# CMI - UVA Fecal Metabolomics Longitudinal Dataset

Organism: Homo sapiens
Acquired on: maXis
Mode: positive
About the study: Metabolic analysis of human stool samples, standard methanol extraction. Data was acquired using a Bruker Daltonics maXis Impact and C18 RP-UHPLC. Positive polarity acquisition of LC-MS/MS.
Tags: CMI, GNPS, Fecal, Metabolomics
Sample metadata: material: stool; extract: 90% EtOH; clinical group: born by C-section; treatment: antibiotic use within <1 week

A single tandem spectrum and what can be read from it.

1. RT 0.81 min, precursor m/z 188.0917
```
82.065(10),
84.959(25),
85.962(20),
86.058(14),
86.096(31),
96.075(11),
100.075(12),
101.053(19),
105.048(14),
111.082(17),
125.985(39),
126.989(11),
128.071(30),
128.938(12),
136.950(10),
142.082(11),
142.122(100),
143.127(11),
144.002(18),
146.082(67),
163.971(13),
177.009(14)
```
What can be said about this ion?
Best ion formula, uncertain: C8H14NO4+. Some main peaks are unassigned, so the spectrum may be mixed.
